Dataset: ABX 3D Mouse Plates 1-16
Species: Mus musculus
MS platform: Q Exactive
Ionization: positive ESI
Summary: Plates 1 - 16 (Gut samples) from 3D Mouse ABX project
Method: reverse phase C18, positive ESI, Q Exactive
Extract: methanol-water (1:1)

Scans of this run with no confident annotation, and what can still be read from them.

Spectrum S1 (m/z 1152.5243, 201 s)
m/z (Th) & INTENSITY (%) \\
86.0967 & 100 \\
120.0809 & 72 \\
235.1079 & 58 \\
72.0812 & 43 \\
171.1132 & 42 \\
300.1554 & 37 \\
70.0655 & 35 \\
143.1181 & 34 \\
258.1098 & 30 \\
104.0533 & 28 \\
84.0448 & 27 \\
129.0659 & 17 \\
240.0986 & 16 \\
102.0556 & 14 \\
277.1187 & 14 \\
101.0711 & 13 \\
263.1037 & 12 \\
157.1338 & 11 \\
Fragments with one fitting formula: 171.1132 C8H15N2O2+, 157.1338 C8H17N2O+, 143.1181 C7H15N2O+, 129.0659 C5H9N2O2+, 120.0809 C8H10N+, 102.0556 C4H8NO2+, 101.0711 C4H9N2O+, 86.0967 C5H12N+, 84.0448 C4H6NO+, 72.0812 C4H10N+, 70.0655 C4H8N+. Possible markers: 120.0809 (phenylalanine immonium), 86.0967 (leucine or isoleucine immonium), 84.0448 (glutamate or glutamine fragment).

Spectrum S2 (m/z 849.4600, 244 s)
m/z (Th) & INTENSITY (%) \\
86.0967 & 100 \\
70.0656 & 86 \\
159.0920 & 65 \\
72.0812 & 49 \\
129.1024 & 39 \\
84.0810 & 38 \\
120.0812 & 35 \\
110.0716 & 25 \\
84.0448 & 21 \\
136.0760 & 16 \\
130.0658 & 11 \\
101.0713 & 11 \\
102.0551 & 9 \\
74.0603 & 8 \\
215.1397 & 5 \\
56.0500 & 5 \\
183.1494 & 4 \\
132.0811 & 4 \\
Fragments with one fitting formula: 159.0920 C10H11N2+, 136.0760 C8H10NO+, 130.0658 C9H8N+, 120.0812 C8H10N+, 110.0716 C5H8N3+, 102.0551 C4H8NO2+, 101.0713 C4H9N2O+, 86.0967 C5H12N+, 84.0810 C5H10N+, 84.0448 C4H6NO+, 74.0603 C3H8NO+, 72.0812 C4H10N+, 70.0656 C4H8N+, 56.0500 C3H6N+. Possible markers: 159.0920 (tryptophan immonium), 136.0760 (tyrosine immonium), 120.0812 (phenylalanine immonium).

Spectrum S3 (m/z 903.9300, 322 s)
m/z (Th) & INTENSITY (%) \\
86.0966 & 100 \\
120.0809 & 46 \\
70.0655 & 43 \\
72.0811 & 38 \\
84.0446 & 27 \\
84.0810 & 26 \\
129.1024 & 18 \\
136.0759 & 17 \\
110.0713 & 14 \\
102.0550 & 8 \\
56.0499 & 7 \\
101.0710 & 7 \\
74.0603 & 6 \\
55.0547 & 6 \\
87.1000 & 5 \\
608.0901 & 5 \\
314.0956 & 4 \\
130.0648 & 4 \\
Fragments with one fitting formula: 136.0759 C8H10NO+, 120.0809 C8H10N+, 110.0713 C5H8N3+, 102.0550 C4H8NO2+, 101.0710 C4H9N2O+, 86.0966 C5H12N+, 84.0810 C5H10N+, 84.0446 C4H6NO+, 74.0603 C3H8NO+, 72.0811 C4H10N+, 70.0655 C4H8N+, 56.0499 C3H6N+, 55.0547 C4H7+. Possible markers: 136.0759 (tyrosine immonium), 120.0809 (phenylalanine immonium), 86.0966 (leucine or isoleucine immonium).

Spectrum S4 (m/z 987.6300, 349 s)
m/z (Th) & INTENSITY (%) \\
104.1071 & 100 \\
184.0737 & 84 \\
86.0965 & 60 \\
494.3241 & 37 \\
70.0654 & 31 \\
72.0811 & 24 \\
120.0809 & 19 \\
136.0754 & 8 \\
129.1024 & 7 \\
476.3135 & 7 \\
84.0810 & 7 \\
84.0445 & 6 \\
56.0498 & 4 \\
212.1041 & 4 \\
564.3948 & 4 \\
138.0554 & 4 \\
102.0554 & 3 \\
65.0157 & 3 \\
Fragments with one fitting formula: 120.0809 C8H10N+, 104.1071 C5H14NO+, 86.0965 C5H12N+, 84.0810 C5H10N+, 84.0445 C4H6NO+, 72.0811 C4H10N+, 70.0654 C4H8N+. Possible markers: 120.0809 (phenylalanine immonium), 104.1071 (choline), 70.0654 (proline immonium).

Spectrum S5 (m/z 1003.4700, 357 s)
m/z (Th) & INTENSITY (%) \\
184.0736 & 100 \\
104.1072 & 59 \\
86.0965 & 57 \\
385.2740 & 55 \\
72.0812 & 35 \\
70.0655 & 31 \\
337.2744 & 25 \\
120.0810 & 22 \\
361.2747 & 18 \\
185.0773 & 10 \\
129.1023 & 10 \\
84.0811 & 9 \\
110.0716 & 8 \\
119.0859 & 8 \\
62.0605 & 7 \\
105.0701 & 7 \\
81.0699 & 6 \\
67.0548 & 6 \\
Fragments with one fitting formula: 120.0810 C8H10N+, 119.0859 C9H11+, 110.0716 C5H8N3+, 105.0701 C8H9+, 104.1072 C5H14NO+, 86.0965 C5H12N+, 84.0811 C5H10N+, 81.0699 C6H9+, 72.0812 C4H10N+, 70.0655 C4H8N+, 67.0548 C5H7+, 62.0605 C2H8NO+. Possible markers: 120.0810 (phenylalanine immonium), 104.1072 (choline), 70.0655 (proline immonium).

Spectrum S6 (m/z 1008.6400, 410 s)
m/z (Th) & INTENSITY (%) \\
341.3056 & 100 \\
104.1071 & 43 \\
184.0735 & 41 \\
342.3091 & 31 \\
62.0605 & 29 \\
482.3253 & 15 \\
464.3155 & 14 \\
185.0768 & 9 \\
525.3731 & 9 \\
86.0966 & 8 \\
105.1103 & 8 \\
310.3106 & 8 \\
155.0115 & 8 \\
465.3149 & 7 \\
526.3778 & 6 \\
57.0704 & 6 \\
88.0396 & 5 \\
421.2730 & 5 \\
Fragments with one fitting formula: 104.1071 C5H14NO+, 88.0396 C3H6NO2+, 86.0966 C5H12N+, 62.0605 C2H8NO+, 57.0704 C4H9+. Possible markers: 104.1071 (choline).
